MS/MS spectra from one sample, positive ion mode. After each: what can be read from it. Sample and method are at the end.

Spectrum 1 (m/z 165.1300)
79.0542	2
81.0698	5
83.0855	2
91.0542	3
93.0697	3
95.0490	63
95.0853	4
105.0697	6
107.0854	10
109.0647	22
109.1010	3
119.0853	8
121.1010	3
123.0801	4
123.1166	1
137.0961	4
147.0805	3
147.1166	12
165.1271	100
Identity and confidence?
Ion C11H17O+, likely [M+H]+ of C11H16O; structure open. Confidence 0.76. It comes off at 421 s.
Peak assignments: 165.1271 C11H17O+ (precursor); 147.1166 C11H15+ (loss of H2O); 137.0961 C9H13O+ (loss of C2H4); 123.0801 C8H11O+ (loss of C3H6); 121.1010 C9H13+ (loss of C2H4O); 119.0853 C9H11+ (loss of C2H6O); 109.1010 C8H13+ (loss of C3H4O); 109.0647 C7H9O+ (loss of C4H8); 107.0854 C8H11+ (loss of C3H6O); 105.0697 C8H9+ (loss of C3H8O); 95.0853 C7H11+ (loss of C4H6O); 95.0490 C6H7O+ (loss of C5H10); 93.0697 C7H9+ (loss of C4H8O); 91.0542 C7H7+ (loss of C4H10O); 81.0698 C6H9+ (loss of C5H8O)

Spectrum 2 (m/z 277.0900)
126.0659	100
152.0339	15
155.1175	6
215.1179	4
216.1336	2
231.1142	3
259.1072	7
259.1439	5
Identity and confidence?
Low-mass fragments fit 126.0659 C5H8N3O+. It comes off at 154 s.

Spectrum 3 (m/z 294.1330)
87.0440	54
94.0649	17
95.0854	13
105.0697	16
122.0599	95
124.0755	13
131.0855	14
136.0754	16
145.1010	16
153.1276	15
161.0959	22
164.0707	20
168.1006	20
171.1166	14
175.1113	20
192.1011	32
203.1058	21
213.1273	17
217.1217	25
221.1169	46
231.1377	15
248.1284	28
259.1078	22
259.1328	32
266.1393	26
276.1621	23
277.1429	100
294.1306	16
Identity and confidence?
Ion formula probably C15H20NO5+. This scan alone may not settle the call. Confidence 0.77. It comes off at 392 s.
Peak assignments: 294.1306 C15H20NO5+ (precursor); 248.1284 C14H18NO3+ (loss of CH2O2); 221.1169 C13H17O3+ (loss of C2H3NO2); 217.1217 C14H17O2+ (loss of CH3NO3); 203.1058 C13H15O2+ (loss of C2H5NO3); 192.1011 C11H14NO2+ (loss of C4H6O3); 175.1113 C12H15O+ (loss of C3H5NO4); 171.1166 C13H15+ (loss of C2H5NO5); 164.0707 C9H10NO2+ (loss of C6H10O3); 161.0959 C11H13O+ (loss of C4H7NO4); 153.1276 C10H17O+ (loss of C5H3NO4); 145.1010 C11H13+ (loss of C4H7NO5); 136.0754 C8H10NO+ (loss of C7H10O4); 131.0855 C10H11+ (loss of C5H9NO5); 124.0755 C7H10NO+ (loss of C8H10O4); 122.0599 C7H8NO+ (loss of C8H12O4); 105.0697 C8H9+ (loss of C7H11NO5); 95.0854 C7H11+ (loss of C8H9NO5); 94.0649 C6H8N+; 87.0440 C4H7O2+

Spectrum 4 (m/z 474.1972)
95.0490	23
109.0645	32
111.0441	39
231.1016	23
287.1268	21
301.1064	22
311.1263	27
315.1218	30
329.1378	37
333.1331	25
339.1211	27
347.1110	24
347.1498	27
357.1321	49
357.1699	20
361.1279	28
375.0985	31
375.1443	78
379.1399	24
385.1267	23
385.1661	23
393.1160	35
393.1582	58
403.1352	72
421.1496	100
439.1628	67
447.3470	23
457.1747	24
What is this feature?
Ion C21H32NO11+, likely [M+NH4]+ of C21H28O11; structure open. Confidence 0.88. It comes off at 249 s.
Peak assignments: 421.1496 C21H25O9+ (loss of 2 H2O + NH3); 385.1267 C21H21O7+ (loss of H11NO4); 375.1443 C20H23O7+ (loss of CH9NO4); 361.1279 C19H21O7+ (loss of C2H11NO4); 357.1321 C20H21O6+ (loss of CH11NO5); 347.1110 C18H19O7+ (loss of C3H13NO4); 339.1211 C20H19O5+ (loss of CH13NO6); 333.1331 C18H21O6+ (loss of C3H11NO5); 329.1378 C19H21O5+ (loss of C2H11NO6); 315.1218 C18H19O5+ (loss of C3H13NO6); 311.1263 C19H19O4+ (loss of C2H13NO7); 231.1016 C14H15O3+; 111.0441 C6H7O2+; 109.0645 C7H9O+; 95.0490 C6H7O+

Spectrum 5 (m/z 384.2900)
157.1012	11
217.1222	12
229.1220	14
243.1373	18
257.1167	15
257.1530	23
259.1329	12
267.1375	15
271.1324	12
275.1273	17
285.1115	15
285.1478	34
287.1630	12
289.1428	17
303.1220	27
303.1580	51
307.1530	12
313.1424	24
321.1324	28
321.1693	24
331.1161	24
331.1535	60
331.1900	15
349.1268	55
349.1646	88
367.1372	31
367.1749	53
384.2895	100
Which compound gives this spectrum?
Low-mass fragments fit 157.1012 C12H13+. It comes off at 332 s.

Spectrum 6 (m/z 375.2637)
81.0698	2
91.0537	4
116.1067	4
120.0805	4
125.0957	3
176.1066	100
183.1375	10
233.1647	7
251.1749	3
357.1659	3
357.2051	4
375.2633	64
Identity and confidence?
Ion C22H35N2O3+, likely [M+H]+ of C22H34N2O3; structure open. Confidence 0.84. It comes off at 488 s.
Peak assignments: 375.2633 C22H35N2O3+ (precursor); 233.1647 C14H21N2O+ (loss of C8H14O2); 183.1375 C11H19O2+ (loss of C11H16N2O); 176.1066 C11H14NO+ (loss of C11H21NO2); 116.1067 C6H14NO+; 91.0537 C7H7+

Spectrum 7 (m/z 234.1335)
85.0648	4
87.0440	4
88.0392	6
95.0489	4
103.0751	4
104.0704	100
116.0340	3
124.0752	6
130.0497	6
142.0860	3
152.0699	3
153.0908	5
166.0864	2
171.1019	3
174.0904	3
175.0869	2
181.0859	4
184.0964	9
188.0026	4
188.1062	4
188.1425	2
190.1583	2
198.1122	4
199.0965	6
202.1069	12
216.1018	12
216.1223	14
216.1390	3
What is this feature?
[M+H]+ of C10H19NO5; best candidate, uncertain: Methyl pantothenate, COC(=O)CCNC(=O)C(O)C(C)(C)CO. Confidence 0.61. It comes off at 182 s.
Structure candidates for C10H19NO5 [M+H]+, most likely first: Methyl pantothenate, COC(=O)CCNC(=O)C(O)C(C)(C)CO: 61%; other: 39%
Peak assignments: 216.1223 C10H18NO4+ (loss of H2O); 202.1069 C9H16NO4+ (loss of CH4O); 199.0965 C10H15O4+ (loss of H2O + NH3); 184.0964 C9H14NO3+ (loss of CH6O2); 181.0859 C10H13O3+ (loss of 2 H2O + NH3); 153.0908 C9H13O2+ (loss of CH7NO3); 130.0497 C5H8NO3+ (loss of C5H12O2); 124.0752 C7H10NO+ (loss of C3H10O4); 104.0704 C4H10NO2+ (loss of C6H10O3); 88.0392 C3H6NO2+ (loss of C7H14O3); 87.0440 C4H7O2+ (loss of C6H13NO3)

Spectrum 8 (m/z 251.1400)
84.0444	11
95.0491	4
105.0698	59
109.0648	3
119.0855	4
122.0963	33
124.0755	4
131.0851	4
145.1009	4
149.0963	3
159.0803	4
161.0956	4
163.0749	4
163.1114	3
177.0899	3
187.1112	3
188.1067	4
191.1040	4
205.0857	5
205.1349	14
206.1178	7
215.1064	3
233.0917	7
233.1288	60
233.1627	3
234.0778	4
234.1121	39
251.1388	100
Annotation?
Precursor loses NH3 to 234.1121, H2O to 233.1288, CH2O2 to 205.1349, C5H7NO3 to 122.0963. Low-mass fragments fit 163.1114 C11H15O+, 149.0963 C10H13O+, 145.1009 C11H13+, 131.0851 C10H11+, 124.0755 C7H10NO+, 122.0963 C8H12N+, 119.0855 C9H11+, 109.0648 C7H9O+, 105.0698 C8H9+, 95.0491 C6H7O+, 84.0444 C4H6NO+. Possible markers: 84.0444 (glutamate or glutamine fragment). It comes off at 204 s.

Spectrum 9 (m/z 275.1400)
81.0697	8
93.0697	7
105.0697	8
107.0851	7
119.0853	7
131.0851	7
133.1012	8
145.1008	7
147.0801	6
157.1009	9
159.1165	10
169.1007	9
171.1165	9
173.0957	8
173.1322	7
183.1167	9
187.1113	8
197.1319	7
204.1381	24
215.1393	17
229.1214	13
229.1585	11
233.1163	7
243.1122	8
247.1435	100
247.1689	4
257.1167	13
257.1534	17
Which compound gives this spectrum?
Low-mass fragments fit 173.1322 C13H17+, 171.1165 C13H15+, 169.1007 C13H13+, 159.1165 C12H15+, 157.1009 C12H13+, 145.1008 C11H13+, 133.1012 C10H13+, 131.0851 C10H11+, 119.0853 C9H11+, 107.0851 C8H11+, 105.0697 C8H9+, 93.0697 C7H9+, 81.0697 C6H9+. It comes off at 385 s.

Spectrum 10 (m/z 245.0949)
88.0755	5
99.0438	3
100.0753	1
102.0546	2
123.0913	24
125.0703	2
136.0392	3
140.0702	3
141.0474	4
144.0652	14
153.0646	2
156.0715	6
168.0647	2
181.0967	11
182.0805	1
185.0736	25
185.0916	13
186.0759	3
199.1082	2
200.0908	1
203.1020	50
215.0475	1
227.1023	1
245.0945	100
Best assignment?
Ion formula probably C10H17N2O3S+. This scan alone may not settle the call. Confidence 0.78. It comes off at 81 s.
Peak assignments: 245.0945 C10H17N2O3S+ (precursor); 185.0916 C8H13N2O3+ (loss of C2H4S); 185.0736 C8H13N2OS+ (loss of C2H4O2); 181.0967 C9H13N2O2+ (loss of CH4OS); 153.0646 C7H9N2O2+ (loss of C3H8OS); 144.0652 C6H10NO3+ (loss of C4H7NS); 141.0474 C6H9N2S+ (loss of C4H8O3); 140.0702 C7H10NO2+ (loss of C3H7NOS); 136.0392 C7H6NO2+ (loss of C3H11NOS); 125.0703 C6H9N2O+ (loss of C4H8O2S); 123.0913 C7H11N2+ (loss of C3H6O3S); 99.0438 C5H7O2+ (loss of C5H10N2OS); 88.0755 C4H10NO+ (loss of C6H7NO2S)

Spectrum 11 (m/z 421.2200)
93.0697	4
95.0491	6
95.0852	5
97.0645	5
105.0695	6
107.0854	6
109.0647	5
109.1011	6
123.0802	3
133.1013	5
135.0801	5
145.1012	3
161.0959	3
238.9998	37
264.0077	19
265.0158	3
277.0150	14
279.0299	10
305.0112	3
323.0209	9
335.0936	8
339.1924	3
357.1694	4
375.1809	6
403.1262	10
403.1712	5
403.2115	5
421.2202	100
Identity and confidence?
Low-mass fragments fit 145.1012 C11H13+, 135.0801 C9H11O+, 133.1013 C10H13+, 123.0802 C8H11O+, 109.1011 C8H13+, 109.0647 C7H9O+, 107.0854 C8H11+, 105.0695 C8H9+, 97.0645 C6H9O+, 95.0852 C7H11+, 95.0491 C6H7O+, 93.0697 C7H9+. It comes off at 443 s.

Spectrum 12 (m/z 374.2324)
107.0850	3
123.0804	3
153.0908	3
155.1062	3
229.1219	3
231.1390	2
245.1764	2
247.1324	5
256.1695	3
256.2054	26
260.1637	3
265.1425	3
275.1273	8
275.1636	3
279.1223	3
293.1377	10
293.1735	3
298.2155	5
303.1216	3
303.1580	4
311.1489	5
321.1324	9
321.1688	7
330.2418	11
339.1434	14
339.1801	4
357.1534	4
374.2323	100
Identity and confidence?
Ion formula probably C22H32NO4+. Confidence 0.81. It comes off at 332 s.
Peak assignments: 374.2323 C22H32NO4+ (precursor); 330.2418 C21H32NO2+ (loss of CO2); 303.1580 C18H23O4+ (loss of C4H9N); 298.2155 C20H28NO+ (loss of C2H4O3); 293.1735 C17H25O4+ (loss of C5H7N); 275.1636 C17H23O3+ (loss of C5H9NO); 275.1273 C16H19O4+ (loss of C6H13N); 265.1425 C15H21O4+ (loss of C7H11N); 260.1637 C16H22NO2+ (loss of C6H10O2); 256.2054 C18H26N+ (loss of C4H6O4); 256.1695 C17H22NO+ (loss of C5H10O3); 247.1324 C15H19O3+ (loss of C7H13NO); 229.1219 C15H17O2+ (loss of C7H15NO2); 155.1062 C9H15O2+; 153.0908 C9H13O2+; 123.0804 C8H11O+; 107.0850 C8H11+

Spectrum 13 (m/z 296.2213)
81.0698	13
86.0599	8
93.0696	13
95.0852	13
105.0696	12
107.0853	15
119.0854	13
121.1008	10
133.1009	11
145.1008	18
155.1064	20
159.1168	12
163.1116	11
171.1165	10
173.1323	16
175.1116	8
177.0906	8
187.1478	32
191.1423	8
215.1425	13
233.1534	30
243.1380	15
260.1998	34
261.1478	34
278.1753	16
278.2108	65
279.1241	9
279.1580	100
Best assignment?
Ion formula probably C17H30NO3+. Confidence 0.51. It comes off at 432 s.
Peak assignments: 278.2108 C17H28NO2+ (loss of H2O); 260.1998 C17H26NO+ (loss of 2 H2O); 233.1534 C15H21O2+ (loss of C2H9NO); 215.1425 C15H19O+ (loss of C2H11NO2); 191.1423 C13H19O+ (loss of C4H11NO2); 187.1478 C14H19+ (loss of C3H11NO3); 163.1116 C11H15O+ (loss of C6H15NO2); 159.1168 C12H15+ (loss of C5H15NO3); 155.1064 C9H15O2+ (loss of C8H15NO); 145.1008 C11H13+ (loss of C6H17NO3); 133.1009 C10H13+ (loss of C7H17NO3); 121.1008 C9H13+ (loss of C8H17NO3); 119.0854 C9H11+ (loss of C8H19NO3); 107.0853 C8H11+ (loss of C9H19NO3); 105.0696 C8H9+ (loss of C9H21NO3); 95.0852 C7H11+; 93.0696 C7H9+; 86.0599 C4H8NO+; 81.0698 C6H9+

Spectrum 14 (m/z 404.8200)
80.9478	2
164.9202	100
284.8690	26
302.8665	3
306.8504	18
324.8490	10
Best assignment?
Likely inorganic or metal-containing ion. Confidence 0.80. It comes off at 45 s.

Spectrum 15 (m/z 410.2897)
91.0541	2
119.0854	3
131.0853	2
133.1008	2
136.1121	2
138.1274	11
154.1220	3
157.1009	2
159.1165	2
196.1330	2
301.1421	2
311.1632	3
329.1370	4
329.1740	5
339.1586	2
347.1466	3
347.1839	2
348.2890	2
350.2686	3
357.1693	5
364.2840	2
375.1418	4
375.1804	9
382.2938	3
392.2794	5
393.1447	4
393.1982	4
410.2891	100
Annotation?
Ion formula probably C23H40NO5+. This spectrum alone may not be enough to confirm it. It comes off at 373 s.
